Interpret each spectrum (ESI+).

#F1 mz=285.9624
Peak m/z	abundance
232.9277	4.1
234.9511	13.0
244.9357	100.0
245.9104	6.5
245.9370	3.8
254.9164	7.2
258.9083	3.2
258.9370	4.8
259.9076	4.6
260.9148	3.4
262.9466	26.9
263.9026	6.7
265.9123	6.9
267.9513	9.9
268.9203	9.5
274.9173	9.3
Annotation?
Likely inorganic or metal-containing ion. Observed at 34 s.

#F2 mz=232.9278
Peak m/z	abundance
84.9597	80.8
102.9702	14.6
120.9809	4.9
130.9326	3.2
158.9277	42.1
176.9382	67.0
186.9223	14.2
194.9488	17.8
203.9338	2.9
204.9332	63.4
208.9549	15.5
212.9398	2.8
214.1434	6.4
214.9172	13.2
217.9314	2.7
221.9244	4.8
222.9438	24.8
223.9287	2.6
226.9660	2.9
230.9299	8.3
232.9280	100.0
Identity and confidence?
Likely inorganic or metal-containing ion. Observed at 8 s.

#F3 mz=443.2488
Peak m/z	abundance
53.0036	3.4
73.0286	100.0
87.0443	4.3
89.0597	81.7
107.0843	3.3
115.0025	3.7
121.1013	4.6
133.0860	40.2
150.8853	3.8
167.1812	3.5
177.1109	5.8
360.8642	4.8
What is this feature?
C19H39O11+; most likely C19H38O11 as [M+H]+. No structure assigned. Observed at 52 s.
Chance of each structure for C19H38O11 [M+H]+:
- O=COCCOCCOCCOCCOCCOCCOCCOCCOCCO (in silico) 0.17
- O=C(O)CCOCCOCCOCCOCCOCCOCCOCCOCCO 0.05
- none of these 0.78
Peak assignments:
- 133.0860 C6H13O3+
- 121.1013 C9H13+
- 89.0597 C4H9O2+
- 87.0443 C4H7O2+
- 73.0286 C3H5O2+

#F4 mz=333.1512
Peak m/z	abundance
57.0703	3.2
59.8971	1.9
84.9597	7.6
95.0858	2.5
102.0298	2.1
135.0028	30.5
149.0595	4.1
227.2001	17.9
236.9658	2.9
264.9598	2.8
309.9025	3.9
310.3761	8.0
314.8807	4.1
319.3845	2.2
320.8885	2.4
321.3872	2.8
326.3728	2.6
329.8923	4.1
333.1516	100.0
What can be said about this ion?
Low-mass fragments fit 95.0858 C7H11+, 57.0703 C4H9+. No confident formula. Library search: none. Observed at 58 s.

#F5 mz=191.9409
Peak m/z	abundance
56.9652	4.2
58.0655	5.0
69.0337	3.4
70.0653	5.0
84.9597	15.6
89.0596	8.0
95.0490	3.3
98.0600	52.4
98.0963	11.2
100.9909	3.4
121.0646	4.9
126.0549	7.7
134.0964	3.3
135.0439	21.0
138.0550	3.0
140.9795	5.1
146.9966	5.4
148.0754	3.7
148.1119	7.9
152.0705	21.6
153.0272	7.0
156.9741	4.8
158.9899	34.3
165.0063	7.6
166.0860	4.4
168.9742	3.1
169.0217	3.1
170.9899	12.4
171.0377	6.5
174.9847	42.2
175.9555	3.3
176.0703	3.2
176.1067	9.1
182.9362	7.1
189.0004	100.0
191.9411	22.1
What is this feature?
No confident formula. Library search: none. Observed at 23 s.

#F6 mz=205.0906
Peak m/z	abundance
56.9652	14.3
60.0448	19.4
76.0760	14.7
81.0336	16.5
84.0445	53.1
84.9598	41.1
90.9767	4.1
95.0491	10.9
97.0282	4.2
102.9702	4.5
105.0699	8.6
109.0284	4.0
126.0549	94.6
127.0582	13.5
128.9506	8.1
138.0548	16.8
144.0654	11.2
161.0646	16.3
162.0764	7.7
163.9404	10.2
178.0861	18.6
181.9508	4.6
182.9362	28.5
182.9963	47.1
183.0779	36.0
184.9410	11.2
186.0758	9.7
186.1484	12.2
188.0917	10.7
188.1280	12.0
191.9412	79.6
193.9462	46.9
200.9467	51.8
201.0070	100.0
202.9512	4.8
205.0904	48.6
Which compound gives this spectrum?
Tentative composition C8H14NO5+. What was isolated is the M+1 isotope of that ion. Observed at 15 s.

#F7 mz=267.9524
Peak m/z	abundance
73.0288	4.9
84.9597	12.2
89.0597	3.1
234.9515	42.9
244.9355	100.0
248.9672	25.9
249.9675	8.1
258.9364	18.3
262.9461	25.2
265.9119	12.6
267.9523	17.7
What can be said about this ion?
Likely inorganic or metal-containing ion. Observed at 31 s.

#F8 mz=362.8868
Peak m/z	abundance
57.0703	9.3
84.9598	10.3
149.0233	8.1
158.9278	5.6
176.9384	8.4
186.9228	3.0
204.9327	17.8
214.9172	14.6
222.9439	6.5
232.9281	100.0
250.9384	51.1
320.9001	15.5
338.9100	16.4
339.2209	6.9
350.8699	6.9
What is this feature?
Likely inorganic or metal-containing ion. Observed at 20 s.

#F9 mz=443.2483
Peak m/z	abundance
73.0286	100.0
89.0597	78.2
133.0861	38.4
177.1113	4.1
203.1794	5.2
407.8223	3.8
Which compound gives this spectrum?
C19H39O11+; most likely C19H38O11 as [M+H]+. No structure assigned. Observed at 22 s.
Chance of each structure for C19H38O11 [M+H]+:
- O=COCCOCCOCCOCCOCCOCCOCCOCCOCCO (in silico) 0.17
- O=C(O)CCOCCOCCOCCOCCOCCOCCOCCOCCO 0.05
- none of these 0.78
Peak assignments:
- 203.1794 C15H23+
- 177.1113 C8H17O4+
- 133.0861 C6H13O3+
- 89.0597 C4H9O2+
- 73.0286 C3H5O2+

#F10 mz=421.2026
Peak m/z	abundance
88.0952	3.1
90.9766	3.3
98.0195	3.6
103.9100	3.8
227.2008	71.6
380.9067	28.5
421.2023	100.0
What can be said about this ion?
C17H34NaO10+; most likely C17H34O10 as [M+Na]+. No structure assigned. This ion alone may not settle the call. Observed at 53 s.
Peak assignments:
- 421.2023 C17H34NaO10+ (precursor)
- 227.2008 C14H27O2+ (loss of C3H7NaO8)

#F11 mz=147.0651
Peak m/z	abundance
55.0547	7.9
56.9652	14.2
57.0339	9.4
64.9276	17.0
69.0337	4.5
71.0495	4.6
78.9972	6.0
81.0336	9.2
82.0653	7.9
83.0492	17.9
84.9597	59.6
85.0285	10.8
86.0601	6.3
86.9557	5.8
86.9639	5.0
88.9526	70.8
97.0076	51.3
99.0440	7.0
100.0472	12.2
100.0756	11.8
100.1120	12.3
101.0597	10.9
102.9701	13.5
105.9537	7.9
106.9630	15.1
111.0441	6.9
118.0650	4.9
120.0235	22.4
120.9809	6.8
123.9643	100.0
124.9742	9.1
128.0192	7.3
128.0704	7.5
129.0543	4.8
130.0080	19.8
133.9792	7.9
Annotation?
C6H11O4+; most likely C6H10O4 as [M+H]+. No structure assigned. Some main peaks are unassigned, so the spectrum may be mixed. Observed at 27 s.

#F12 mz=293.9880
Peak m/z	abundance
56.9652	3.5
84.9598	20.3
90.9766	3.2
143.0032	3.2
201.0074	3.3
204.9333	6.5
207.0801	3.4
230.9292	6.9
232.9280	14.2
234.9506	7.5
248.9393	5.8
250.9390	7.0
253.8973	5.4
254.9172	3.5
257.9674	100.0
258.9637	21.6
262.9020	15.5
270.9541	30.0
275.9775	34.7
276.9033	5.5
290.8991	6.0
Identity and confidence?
Likely inorganic or metal-containing ion. Observed at 33 s.

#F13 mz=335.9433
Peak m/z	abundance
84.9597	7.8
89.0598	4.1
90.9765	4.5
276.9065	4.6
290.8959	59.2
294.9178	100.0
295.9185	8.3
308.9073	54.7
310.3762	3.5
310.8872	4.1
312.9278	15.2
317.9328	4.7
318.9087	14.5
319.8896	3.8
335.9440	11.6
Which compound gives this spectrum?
Likely inorganic or metal-containing ion. Observed at 57 s.

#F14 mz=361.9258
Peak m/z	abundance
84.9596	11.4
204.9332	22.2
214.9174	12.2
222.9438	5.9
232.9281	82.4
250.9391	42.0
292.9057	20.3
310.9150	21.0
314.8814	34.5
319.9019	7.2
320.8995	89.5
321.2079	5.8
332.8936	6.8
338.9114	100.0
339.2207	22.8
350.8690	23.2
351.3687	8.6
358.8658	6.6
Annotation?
Likely inorganic or metal-containing ion. Observed at 35 s.

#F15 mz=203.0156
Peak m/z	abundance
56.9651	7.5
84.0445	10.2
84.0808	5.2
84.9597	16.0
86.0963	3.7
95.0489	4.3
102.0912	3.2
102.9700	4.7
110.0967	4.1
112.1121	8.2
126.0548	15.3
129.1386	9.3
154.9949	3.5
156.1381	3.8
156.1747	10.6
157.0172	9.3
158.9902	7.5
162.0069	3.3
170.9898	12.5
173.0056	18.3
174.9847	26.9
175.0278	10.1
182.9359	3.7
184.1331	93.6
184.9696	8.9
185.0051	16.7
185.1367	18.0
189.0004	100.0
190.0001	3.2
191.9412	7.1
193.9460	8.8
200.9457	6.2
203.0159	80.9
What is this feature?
Likely calcium adduct ion: CaC5H11N2O2S+. This scan alone may not settle the call. Observed at 22 s.

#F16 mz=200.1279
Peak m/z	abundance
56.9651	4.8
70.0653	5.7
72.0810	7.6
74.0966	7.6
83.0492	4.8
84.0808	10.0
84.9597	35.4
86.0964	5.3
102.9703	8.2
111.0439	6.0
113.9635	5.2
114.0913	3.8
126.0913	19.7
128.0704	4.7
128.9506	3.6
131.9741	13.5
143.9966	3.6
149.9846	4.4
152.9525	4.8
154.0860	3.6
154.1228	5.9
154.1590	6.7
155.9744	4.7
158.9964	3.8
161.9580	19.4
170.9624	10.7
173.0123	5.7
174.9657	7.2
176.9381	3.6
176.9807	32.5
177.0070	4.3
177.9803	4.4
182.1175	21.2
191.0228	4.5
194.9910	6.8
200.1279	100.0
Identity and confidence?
Tentative composition C10H18NO3+. Observed at 18 s.

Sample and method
Instrument: Q Exactive
Study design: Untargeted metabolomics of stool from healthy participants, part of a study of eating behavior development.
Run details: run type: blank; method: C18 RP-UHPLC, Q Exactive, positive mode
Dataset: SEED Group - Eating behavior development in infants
